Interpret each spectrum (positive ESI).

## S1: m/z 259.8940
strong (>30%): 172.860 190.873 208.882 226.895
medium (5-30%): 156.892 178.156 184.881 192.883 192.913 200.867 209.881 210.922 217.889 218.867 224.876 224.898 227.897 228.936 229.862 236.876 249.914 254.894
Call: Reads as inorganic or metal-containing ion. Estimated probability 0.80. RT 12.2 min.

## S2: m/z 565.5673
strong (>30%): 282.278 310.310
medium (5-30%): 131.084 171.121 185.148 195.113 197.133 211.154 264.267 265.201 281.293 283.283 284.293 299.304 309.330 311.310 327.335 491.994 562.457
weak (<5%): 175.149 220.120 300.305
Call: Likely formula C36H72N2O2 ([M+H]+, ion C36H73N2O2+). Estimated probability 0.79. RT 9.2 min.
Possible structures for C36H72N2O2 [M+H]+ (probability): 0.34 N-[2-(hexadecanoylamino)ethyl]octadecanamide, CCCCCCCCCCCCCCCCCC(=O)NCCNC(=O)CCCCCCCCCCCCCCC; 0.12 N-[4-(hexadecanoylamino)butyl]hexadecanamide, CCCCCCCCCCCCCCCC(=O)NCCCCNC(=O)CCCCCCCCCCCCCCC; 0.54 not listed
Annotated peaks: 175.149 C13H19+; 282.278 C18H36NO+; 284.293 C18H38NO+; 310.310 C20H40NO+

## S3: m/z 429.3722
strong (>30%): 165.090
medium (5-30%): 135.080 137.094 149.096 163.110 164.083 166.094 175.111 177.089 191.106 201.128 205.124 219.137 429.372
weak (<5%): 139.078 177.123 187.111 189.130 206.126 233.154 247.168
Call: Likely formula C29H48O2 ([M+H]+, ion C29H49O2+). Estimated probability 0.73. RT 10.5 min.
Possible structures for C29H48O2 [M+H]+ (probability): 0.30 C=C(C)CCCC(C)CCCC(C)CCCC1(C)CCc2c(C)c(O)c(C)c(C)c2O1; 0.03 C=C(C)C(CCC(C)CCCC(C)C)CCC1(C)CCc2c(C)c(O)c(C)c(C)c2O1; 0.67 not listed
Annotated peaks: 135.080 C9H11O+; 149.096 C10H13O+; 165.090 C10H13O2+; 191.106 C12H15O2+; 201.128 C14H17O+; 219.137 C14H19O2+; 429.372 C29H49O2+ (precursor)

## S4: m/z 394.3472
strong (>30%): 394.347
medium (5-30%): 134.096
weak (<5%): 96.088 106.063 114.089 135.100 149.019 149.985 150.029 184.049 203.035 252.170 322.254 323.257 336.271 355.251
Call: Likely DODPA, CC(C)(C)CC(C)(C)c1ccc(Nc2ccc(C(C)(C)CC(C)(C)C)cc2)cc1 or a close isomer (C28H43N, [M+H]+). Likely class: Benzene and substituted derivatives. A better scan would help confirm this. Estimated probability 0.76. RT 9.9 min.
Possible structures for C28H43N [M+H]+ (probability): 0.43 DODPA, CC(C)(C)CC(C)(C)c1ccc(Nc2ccc(C(C)(C)CC(C)(C)C)cc2)cc1; 0.12 CCCCCC(C)(C)c1ccc(Nc2ccc(C(C)(C)CCCCC)cc2)cc1; 0.04 CCC(C)(C)C(C)(C)c1ccc(Nc2ccc(C(C)(C)C(C)(C)CC)cc2)cc1; 0.03 CCCC(C)C(C)(C)c1ccc(Nc2ccc(C(C)(C)C(C)CCC)cc2)cc1; 0.38 not listed
Annotated peaks: 134.096 C9H12N+; 322.254 C23H32N+ loss of C5H12; 394.347 C28H44N+ (precursor)

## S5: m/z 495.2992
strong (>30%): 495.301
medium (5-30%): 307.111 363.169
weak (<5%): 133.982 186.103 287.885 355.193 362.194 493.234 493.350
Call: Tentative composition C33H39N2O2+. A better scan would help confirm this. RT 9.3 min.

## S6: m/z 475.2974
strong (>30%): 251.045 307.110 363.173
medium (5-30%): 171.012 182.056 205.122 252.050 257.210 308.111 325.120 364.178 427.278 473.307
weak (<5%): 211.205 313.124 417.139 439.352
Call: Likely formula C28H43O4P ([M+H]+, ion C28H44O4P+). Estimated probability 0.88. RT 9.9 min.
Possible structures for C28H43O4P [M+H]+ (probability): 0.30 bis(2,4-ditert-butylphenyl) hydrogen phosphate, CC(C)(C)c1ccc(OP(=O)(O)Oc2ccc(C(C)(C)C)cc2C(C)(C)C)c(C(C)(C)C)c1; 0.07 bis(2,6-ditert-butylphenyl) hydrogen phosphate, CC(C)(C)c1cccc(C(C)(C)C)c1OP(=O)(O)Oc1c(C(C)(C)C)cccc1C(C)(C)C; 0.04 CC(C)(C)CC(C)(C)c1ccc(OP(=O)(O)Oc2ccc(C(C)(C)CC(C)(C)C)cc2)cc1; 0.03 bis(3,5-ditert-butylphenyl) hydrogen phosphate, CC(C)(C)c1cc(OP(=O)(O)Oc2cc(C(C)(C)C)cc(C(C)(C)C)c2)cc(C(C)(C)C)c1; 0.56 not listed
Annotated peaks: 211.205 C14H27O+; 307.110 C16H20O4P+; 363.173 C20H28O4P+

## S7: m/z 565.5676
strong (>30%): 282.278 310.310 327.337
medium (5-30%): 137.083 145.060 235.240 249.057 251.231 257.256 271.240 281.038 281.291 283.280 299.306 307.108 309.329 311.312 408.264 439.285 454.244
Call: Likely N-[2-(hexadecanoylamino)ethyl]octadecanamide, CCCCCCCCCCCCCCCCCC(=O)NCCNC(=O)CCCCCCCCCCCCCCC or a close isomer (C36H72N2O2, [M+H]+). A better scan would help confirm this. Estimated probability 0.73. RT 10.0 min.
Possible structures for C36H72N2O2 [M+H]+ (probability): 0.73 N-[2-(hexadecanoylamino)ethyl]octadecanamide, CCCCCCCCCCCCCCCCCC(=O)NCCNC(=O)CCCCCCCCCCCCCCC; 0.27 not listed
Annotated peaks: 282.278 C18H36NO+; 299.306 C18H39N2O+; 310.310 C20H40NO+; 327.337 C20H43N2O+

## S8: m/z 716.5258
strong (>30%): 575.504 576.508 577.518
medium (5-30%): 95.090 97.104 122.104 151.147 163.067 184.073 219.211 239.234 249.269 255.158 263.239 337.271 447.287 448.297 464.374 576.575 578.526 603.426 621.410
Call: Tentative composition C39H75NO8P+. Estimated probability 0.59. RT 9.2 min.
Annotated peaks: 184.073 C5H15NO4P+; 219.211 C16H27+; 255.158 C14H23O4+; 447.287 C23H44O6P+; 464.374 C28H50NO4+; 575.504 C37H67O4+; 577.518 C37H69O4+

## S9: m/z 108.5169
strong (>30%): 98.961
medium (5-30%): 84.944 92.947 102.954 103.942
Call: Reads as inorganic or metal-containing ion. A better scan would help confirm this. Estimated probability 0.75. RT 12.2 min.

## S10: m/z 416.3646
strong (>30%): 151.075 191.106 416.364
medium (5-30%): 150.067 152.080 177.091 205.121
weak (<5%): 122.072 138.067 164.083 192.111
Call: Ranked ion formulas (unconfirmed): C24H51NO2P+ 0.09. RT 10.2 min.

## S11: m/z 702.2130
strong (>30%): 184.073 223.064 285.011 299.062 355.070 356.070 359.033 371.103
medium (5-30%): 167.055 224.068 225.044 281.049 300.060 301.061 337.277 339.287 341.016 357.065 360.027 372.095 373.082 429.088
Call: Unknown. RT 9.5 min.

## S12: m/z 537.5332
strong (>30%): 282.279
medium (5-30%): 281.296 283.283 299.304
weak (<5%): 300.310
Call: [M+H]+ of C34H68N2O2; a weak lead is N-[2-(hexadecanoylamino)ethyl]hexadecanamide, CCCCCCCCCCCCCCCC(=O)NCCNC(=O)CCCCCCCCCCCCCCC or something close to it. Estimated probability 0.68. RT 11.3 min.
Possible structures for C34H68N2O2 [M+H]+ (probability): 0.68 N-[2-(hexadecanoylamino)ethyl]hexadecanamide, CCCCCCCCCCCCCCCC(=O)NCCNC(=O)CCCCCCCCCCCCCCC; 0.32 not listed
Annotated peaks: 281.296 C18H37N2+; 282.279 C18H36NO+

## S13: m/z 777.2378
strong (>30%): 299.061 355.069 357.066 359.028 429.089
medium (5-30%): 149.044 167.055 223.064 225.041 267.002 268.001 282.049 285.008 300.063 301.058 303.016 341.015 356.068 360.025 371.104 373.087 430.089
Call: Reads as siloxane background ion. Estimated probability 0.95. RT 9.9 min.

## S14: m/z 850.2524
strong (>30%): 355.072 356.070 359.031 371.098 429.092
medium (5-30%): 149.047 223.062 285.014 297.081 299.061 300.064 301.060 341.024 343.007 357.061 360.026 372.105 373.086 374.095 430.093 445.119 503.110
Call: Reads as siloxane background ion. Estimated probability 0.95. RT 10.4 min.

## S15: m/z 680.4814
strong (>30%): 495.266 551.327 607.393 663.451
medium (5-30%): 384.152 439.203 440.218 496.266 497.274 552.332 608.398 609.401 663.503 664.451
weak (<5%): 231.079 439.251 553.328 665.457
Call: [M+NH4]+ of C42H63O4P, probably Tris(2,4-di-tert-butylphenyl)phosphate, CC(C)(C)c1ccc(OP(=O)(Oc2ccc(C(C)(C)C)cc2C(C)(C)C)Oc2ccc(C(C)(C)C)cc2C(C)(C)C)c(C(C)(C)C)c1. Estimated probability 0.80. RT 11.2 min.
Possible structures for C42H63O4P [M+NH4]+ (probability): 0.80 Tris(2,4-di-tert-butylphenyl)phosphate, CC(C)(C)c1ccc(OP(=O)(Oc2ccc(C(C)(C)C)cc2C(C)(C)C)Oc2ccc(C(C)(C)C)cc2C(C)(C)C)c(C(C)(C)C)c1; 0.20 not listed
Annotated peaks: 439.203 C26H32O4P+; 495.266 C30H40O4P+; 551.327 C34H48O4P+; 607.393 C38H56O4P+ loss of C4H11N; 663.451 C42H64O4P+ loss of NH3; 664.451 C41H63NO4P+ loss of CH4

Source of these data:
Species: Homo sapiens
MS platform: maXis
This injection: method: positive ESI, C18 RP-UPLC, maXis Impact, 10 uL injection; clinical group: healthy; extract: methanol-water (4:1); material: breast milk
MassIVE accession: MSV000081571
